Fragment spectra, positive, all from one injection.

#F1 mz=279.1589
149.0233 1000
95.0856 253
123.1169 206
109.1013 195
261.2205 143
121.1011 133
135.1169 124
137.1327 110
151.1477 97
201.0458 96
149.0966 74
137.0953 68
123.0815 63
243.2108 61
Ion C16H23O4+, likely [M+H]+ of C16H22O4; structure open. Class: Benzene and substituted derivatives. Confidence 0.96. Eluted at 669 s.
Peak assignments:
  95.0856 = C7H11+
  109.1013 = C8H13+
  121.1011 = C9H13+
  123.1169 = C9H15+
  135.1169 = C10H15+
  137.0953 = C9H13O+
  137.1327 = C10H17+
  149.0233 = C8H5O3+
  149.0966 = C10H13O+
  151.1477 = C11H19+
Structure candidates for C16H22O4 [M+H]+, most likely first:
  Dibutyl phthalate, CCCCOC(=O)c1ccccc1C(=O)OCCCC 0.30
  Diisobutyl phthalate, CC(C)COC(=O)c1ccccc1C(=O)OCC(C)C 0.10
  MEHP, CCCCC(CC)COC(=O)c1ccccc1C(=O)O 0.04
  none of these 0.56

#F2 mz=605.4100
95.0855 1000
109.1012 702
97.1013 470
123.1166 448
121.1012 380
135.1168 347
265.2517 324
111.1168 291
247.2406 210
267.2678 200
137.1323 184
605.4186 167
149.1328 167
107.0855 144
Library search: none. Formula: undetermined. By mass alone: 149.1328 C11H17+, 137.1323 C10H17+, 135.1168 C10H15+, 123.1166 C9H15+, 121.1012 C9H13+, 111.1168 C8H15+, 109.1012 C8H13+, 107.0855 C8H11+, 97.1013 C7H13+, 95.0855 C7H11+. Eluted at 707 s.

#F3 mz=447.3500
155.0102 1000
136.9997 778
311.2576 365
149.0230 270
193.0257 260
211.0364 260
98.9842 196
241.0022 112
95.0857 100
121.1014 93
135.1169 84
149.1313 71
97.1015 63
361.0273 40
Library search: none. Formula: undetermined. By mass alone: 135.1169 C10H15+, 121.1014 C9H13+, 97.1015 C7H13+, 95.0857 C7H11+. Eluted at 674 s.

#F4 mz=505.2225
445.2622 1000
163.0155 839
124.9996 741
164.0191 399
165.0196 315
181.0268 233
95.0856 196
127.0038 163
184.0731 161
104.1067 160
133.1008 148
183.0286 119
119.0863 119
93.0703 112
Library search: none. Formula: undetermined. By mass alone: 133.1008 C10H13+, 119.0863 C9H11+, 104.1067 C5H14NO+, 95.0856 C7H11+, 93.0703 C7H9+. Eluted at 926 s.

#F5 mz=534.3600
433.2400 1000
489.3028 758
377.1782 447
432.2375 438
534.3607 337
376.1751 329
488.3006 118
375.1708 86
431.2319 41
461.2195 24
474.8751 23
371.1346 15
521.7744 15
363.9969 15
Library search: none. Candidate ion formulas, none certain: C31H52NO4S+ (score 0.22, explains 46%). Precursor loses C2H7N to 489.3028. Eluted at 619 s.

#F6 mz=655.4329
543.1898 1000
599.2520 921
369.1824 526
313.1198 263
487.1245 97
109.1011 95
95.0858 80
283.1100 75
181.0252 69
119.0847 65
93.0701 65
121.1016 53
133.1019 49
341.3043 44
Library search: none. Formula: undetermined. By mass alone: 121.1016 C9H13+, 119.0847 C9H11+, 109.1011 C8H13+, 95.0858 C7H11+, 93.0701 C7H9+. Eluted at 760 s.

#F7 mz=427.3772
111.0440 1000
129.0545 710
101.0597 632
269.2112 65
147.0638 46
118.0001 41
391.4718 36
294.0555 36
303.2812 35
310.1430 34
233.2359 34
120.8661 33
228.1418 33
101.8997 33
Ion C26H51O4+, likely [M+H]+ of C26H50O4; structure open. Class: Fatty Acyls. Confidence 0.99. Eluted at 526 s.
Peak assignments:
  101.0597 = C5H9O2+
  111.0440 = C6H7O2+
  129.0545 = C6H9O3+
  269.2112 = C16H29O3+
Structure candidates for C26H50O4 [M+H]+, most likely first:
  bis(8-methylnonyl) hexanedioate, CC(C)CCCCCCCOC(=O)CCCCC(=O)OCCCCCCCC(C)C 0.21
  didecyl hexanedioate, CCCCCCCCCCOC(=O)CCCCC(=O)OCCCCCCCCCC 0.08
  bis(5-methyl-2-propan-2-ylhexyl) hexanedioate, CC(C)CCC(COC(=O)CCCCC(=O)OCC(CCC(C)C)C(C)C)C(C)C 0.03
  none of these 0.68

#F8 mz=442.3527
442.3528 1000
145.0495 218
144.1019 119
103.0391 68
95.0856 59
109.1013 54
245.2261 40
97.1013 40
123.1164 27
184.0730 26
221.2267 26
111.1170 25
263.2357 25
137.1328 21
Tentative composition C25H48NO5+. Confidence 0.59. Eluted at 933 s.
Peak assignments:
  95.0856 = C7H11+
  97.1013 = C7H13+
  103.0391 = C4H7O3+
  109.1013 = C8H13+
  111.1170 = C8H15+
  123.1164 = C9H15+
  137.1328 = C10H17+
  144.1019 = C7H14NO2+
  145.0495 = C6H9O4+
  184.0730 = C9H12O4+•
  221.2267 = C16H29+
  263.2357 = C18H31O+
  442.3528 = C25H48NO5+ (precursor)

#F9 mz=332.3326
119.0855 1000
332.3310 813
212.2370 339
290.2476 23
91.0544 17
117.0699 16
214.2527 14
Tentatively dodecyl-[(4-ethylphenyl)methyl]-dimethylazanium, CCCCCCCCCCCC[N+](C)(C)Cc1ccc(CC)cc1 or a related isomer (C23H42N, [M]+). Class: Benzene and substituted derivatives. Confidence 0.52. Eluted at 883 s.
Peak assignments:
  119.0855 = C9H11+
  212.2370 = C14H30N+
  332.3310 = C23H42N+ (precursor)
Structure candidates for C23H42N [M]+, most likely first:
  dodecyl-[(4-ethylphenyl)methyl]-dimethylazanium, CCCCCCCCCCCC[N+](C)(C)Cc1ccc(CC)cc1 0.42
  none of these 0.58

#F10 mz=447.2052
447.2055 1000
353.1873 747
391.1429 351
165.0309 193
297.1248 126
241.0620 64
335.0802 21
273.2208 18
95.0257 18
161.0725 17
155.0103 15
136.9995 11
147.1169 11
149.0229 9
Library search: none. Candidate ion formulas, none certain: C21H37O6P2+ (score 0.38, explains 100%). Precursor loses C4H8 to 391.1429. Eluted at 593 s.

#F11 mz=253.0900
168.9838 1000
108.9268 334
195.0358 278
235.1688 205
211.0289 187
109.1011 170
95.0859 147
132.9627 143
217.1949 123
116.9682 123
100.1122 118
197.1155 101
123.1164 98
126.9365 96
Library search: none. Formula: undetermined. By mass alone: 123.1164 C9H15+, 109.1011 C8H13+, 95.0859 C7H11+. Eluted at 524 s.

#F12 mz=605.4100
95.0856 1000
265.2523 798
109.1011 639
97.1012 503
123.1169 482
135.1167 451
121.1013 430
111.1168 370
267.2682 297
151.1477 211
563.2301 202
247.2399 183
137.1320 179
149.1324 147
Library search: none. Candidate ion formulas, none certain: C40H58ClO2+ (score 0.11, explains 76%). By mass alone: 151.1477 C11H19+, 149.1324 C11H17+, 137.1320 C10H17+, 135.1167 C10H15+, 123.1169 C9H15+, 121.1013 C9H13+, 111.1168 C8H15+, 109.1011 C8H13+, 97.1012 C7H13+, 95.0856 C7H11+. Eluted at 639 s.

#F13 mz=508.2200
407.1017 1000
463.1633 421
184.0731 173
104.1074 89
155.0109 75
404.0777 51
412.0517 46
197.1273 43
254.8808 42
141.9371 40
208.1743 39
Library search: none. Formula: undetermined. Precursor loses C2H7N to 463.1633. By mass alone: 104.1074 C5H14NO+. Eluted at 497 s.

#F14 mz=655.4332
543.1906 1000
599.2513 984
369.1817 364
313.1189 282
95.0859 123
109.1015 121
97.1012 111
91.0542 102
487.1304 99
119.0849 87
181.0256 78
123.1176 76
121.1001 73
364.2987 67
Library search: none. Formula: undetermined. By mass alone: 119.0849 C9H11+, 109.1015 C8H13+, 97.1012 C7H13+, 95.0859 C7H11+, 91.0542 C7H7+. Eluted at 824 s.

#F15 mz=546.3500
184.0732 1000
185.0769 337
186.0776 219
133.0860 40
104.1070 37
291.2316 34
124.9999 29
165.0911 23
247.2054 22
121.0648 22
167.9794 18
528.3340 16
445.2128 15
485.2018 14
Tentative composition C26H54NNaO7P+. This scan alone may not settle the call. Confidence 0.54. Eluted at 864 s.

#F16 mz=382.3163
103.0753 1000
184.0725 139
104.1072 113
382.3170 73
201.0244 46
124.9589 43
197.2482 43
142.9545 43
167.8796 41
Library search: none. Formula: undetermined. By mass alone: 104.1072 C5H14NO+, 103.0753 C5H11O2+. Eluted at 901 s.

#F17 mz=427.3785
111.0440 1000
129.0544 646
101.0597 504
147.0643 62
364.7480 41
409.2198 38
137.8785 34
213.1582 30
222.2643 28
Ion C26H51O4+, likely [M+H]+ of C26H50O4; structure open. Class: Fatty Acyls. Confidence 0.99. Eluted at 587 s.
Peak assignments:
  101.0597 = C5H9O2+
  111.0440 = C6H7O2+
  129.0544 = C6H9O3+
  147.0643 = C6H11O4+
Structure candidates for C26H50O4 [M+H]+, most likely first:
  bis(8-methylnonyl) hexanedioate, CC(C)CCCCCCCOC(=O)CCCCC(=O)OCCCCCCCC(C)C 0.21
  didecyl hexanedioate, CCCCCCCCCCOC(=O)CCCCC(=O)OCCCCCCCCCC 0.08
  bis(5-methyl-2-propan-2-ylhexyl) hexanedioate, CC(C)CCC(COC(=O)CCCCC(=O)OCC(CCC(C)C)C(C)C)C(C)C 0.03
  none of these 0.68

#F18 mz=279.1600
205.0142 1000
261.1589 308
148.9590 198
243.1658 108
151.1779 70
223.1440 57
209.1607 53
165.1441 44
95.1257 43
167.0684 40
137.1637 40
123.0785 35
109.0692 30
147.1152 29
Composition C16H23O4+; not identified further. This scan alone may not settle the call. Some main peaks are unassigned, so the spectrum may be mixed. Eluted at 605 s.

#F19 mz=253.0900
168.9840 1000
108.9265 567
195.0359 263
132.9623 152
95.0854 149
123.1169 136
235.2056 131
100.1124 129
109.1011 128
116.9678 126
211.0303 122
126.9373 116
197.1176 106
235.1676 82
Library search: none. Formula: undetermined. By mass alone: 123.1169 C9H15+, 109.1011 C8H13+, 95.0854 C7H11+. Eluted at 940 s.

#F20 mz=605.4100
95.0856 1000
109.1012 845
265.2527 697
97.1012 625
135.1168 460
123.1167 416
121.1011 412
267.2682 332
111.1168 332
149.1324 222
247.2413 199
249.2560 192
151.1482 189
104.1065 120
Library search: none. Formula: undetermined. By mass alone: 151.1482 C11H19+, 149.1324 C11H17+, 135.1168 C10H15+, 123.1167 C9H15+, 121.1011 C9H13+, 111.1168 C8H15+, 109.1012 C8H13+, 104.1065 C5H14NO+, 97.1012 C7H13+, 95.0856 C7H11+. Eluted at 848 s.

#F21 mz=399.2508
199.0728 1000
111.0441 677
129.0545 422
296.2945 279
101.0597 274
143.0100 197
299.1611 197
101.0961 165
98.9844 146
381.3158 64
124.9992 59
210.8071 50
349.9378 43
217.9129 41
Likely Tri(butoxyethyl)phosphate, CCCCOCCOP(=O)(OCCOCCCC)OCCOCCCC or a close isomer (C18H39O7P, [M+H]+). Class: Organic phosphoric acids and derivatives. Confidence 0.86. Eluted at 786 s.
Peak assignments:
  98.9844 = H4O4P+
  101.0597 = C5H9O2+
  101.0961 = C6H13O+
  111.0441 = C6H7O2+
  124.9992 = C2H6O4P+
  129.0545 = C6H9O3+
  143.0100 = C2H8O5P+
  199.0728 = C6H16O5P+
  299.1611 = C12H28O6P+
Structure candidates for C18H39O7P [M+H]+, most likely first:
  Tri(butoxyethyl)phosphate, CCCCOCCOP(=O)(OCCOCCCC)OCCOCCCC 0.43
  none of these 0.57

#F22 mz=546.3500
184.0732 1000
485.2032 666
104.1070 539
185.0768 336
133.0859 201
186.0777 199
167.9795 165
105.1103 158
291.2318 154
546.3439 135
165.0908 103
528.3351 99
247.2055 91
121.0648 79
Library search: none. Formula: undetermined. By mass alone: 133.0859 C6H13O3+, 121.0648 C8H9O+, 104.1070 C5H14NO+. Eluted at 932 s.

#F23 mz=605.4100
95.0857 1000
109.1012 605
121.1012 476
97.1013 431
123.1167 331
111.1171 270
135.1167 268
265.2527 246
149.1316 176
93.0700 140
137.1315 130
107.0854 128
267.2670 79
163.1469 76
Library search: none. Formula: undetermined. By mass alone: 135.1167 C10H15+, 123.1167 C9H15+, 121.1012 C9H13+, 111.1171 C8H15+, 109.1012 C8H13+, 107.0854 C8H11+, 97.1013 C7H13+, 95.0857 C7H11+, 93.0700 C7H9+. Eluted at 776 s.

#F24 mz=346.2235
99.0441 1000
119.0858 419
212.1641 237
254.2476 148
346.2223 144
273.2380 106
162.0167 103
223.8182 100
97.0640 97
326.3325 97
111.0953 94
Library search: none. Formula: undetermined. By mass alone: 119.0858 C9H11+, 99.0441 C5H7O2+. Eluted at 472 s.

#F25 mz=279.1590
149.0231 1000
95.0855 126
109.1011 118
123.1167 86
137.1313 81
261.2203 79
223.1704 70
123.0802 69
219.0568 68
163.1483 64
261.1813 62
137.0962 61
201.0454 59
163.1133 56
Ion C16H23O4+, likely [M+H]+ of C16H22O4; structure open. Class: Benzene and substituted derivatives. Confidence 0.94. Eluted at 476 s.
Peak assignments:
  95.0855 = C7H11+
  109.1011 = C8H13+
  123.0802 = C8H11O+
  123.1167 = C9H15+
  137.0962 = C9H13O+
  149.0231 = C8H5O3+
  163.1483 = C12H19+
Structure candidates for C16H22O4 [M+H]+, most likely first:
  Dibutyl phthalate, CCCCOC(=O)c1ccccc1C(=O)OCCCC 0.20
  Diisobutyl phthalate, CC(C)COC(=O)c1ccccc1C(=O)OCC(C)C 0.11
  MEHP, CCCCC(CC)COC(=O)c1ccccc1C(=O)O 0.06
  Octyl hydrogen phthalate, CCCCCCCCOC(=O)c1ccccc1C(=O)O 0.04
  none of these 0.59

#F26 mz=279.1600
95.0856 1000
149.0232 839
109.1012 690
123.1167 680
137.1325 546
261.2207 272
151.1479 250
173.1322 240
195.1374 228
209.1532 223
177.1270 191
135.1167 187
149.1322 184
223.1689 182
Ion C16H23O4+, likely [M+H]+ of C16H22O4; structure open. Class: Benzene and substituted derivatives. Confidence 0.95. Eluted at 539 s.
Peak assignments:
  95.0856 = C7H11+
  109.1012 = C8H13+
  123.1167 = C9H15+
  135.1167 = C10H15+
  137.1325 = C10H17+
  149.0232 = C8H5O3+
  149.1322 = C11H17+
  151.1479 = C11H19+
  173.1322 = C13H17+
  177.1270 = C12H17O+
  195.1374 = C12H19O2+
  209.1532 = C13H21O2+
  223.1689 = C14H23O2+
Structure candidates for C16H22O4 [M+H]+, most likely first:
  Dibutyl phthalate, CCCCOC(=O)c1ccccc1C(=O)OCCCC 0.30
  Diisobutyl phthalate, CC(C)COC(=O)c1ccccc1C(=O)OCC(C)C 0.10
  MEHP, CCCCC(CC)COC(=O)c1ccccc1C(=O)O 0.04
  none of these 0.56

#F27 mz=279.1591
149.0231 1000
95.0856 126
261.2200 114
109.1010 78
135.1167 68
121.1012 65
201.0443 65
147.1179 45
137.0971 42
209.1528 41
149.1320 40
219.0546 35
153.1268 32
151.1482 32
Ion C16H23O4+, likely [M+H]+ of C16H22O4; structure open. Class: Benzene and substituted derivatives. Confidence 0.95. Eluted at 735 s.
Peak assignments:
  95.0856 = C7H11+
  109.1010 = C8H13+
  121.1012 = C9H13+
  135.1167 = C10H15+
  137.0971 = C9H13O+
  149.0231 = C8H5O3+
  149.1320 = C11H17+
  209.1528 = C13H21O2+
Structure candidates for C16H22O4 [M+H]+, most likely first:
  Dibutyl phthalate, CCCCOC(=O)c1ccccc1C(=O)OCCCC 0.20
  Diisobutyl phthalate, CC(C)COC(=O)c1ccccc1C(=O)OCC(C)C 0.11
  MEHP, CCCCC(CC)COC(=O)c1ccccc1C(=O)O 0.06
  Octyl hydrogen phthalate, CCCCCCCCOC(=O)c1ccccc1C(=O)O 0.04
  none of these 0.59

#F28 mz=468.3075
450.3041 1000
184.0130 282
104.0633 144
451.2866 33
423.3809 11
Composition C22H47NO7P+; not identified further. This scan alone may not settle the call. Some main peaks are unassigned, so the spectrum may be mixed. Eluted at 754 s.

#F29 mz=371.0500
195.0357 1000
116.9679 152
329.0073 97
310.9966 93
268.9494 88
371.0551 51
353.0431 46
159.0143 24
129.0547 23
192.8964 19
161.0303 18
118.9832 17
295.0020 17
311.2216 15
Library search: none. Candidate ion formulas, none certain: C15H13F2N2O5S+ (score 0.41, explains 57%). Eluted at 572 s.

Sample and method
Organism: Mus musculus
Instrument: LTQ Orbitrap Velos
Material: lung
Method: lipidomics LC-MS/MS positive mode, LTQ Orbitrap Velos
Time: 4 days
Project: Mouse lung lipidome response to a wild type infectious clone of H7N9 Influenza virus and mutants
Keywords: omics, lipidomics, H7N9
Accession: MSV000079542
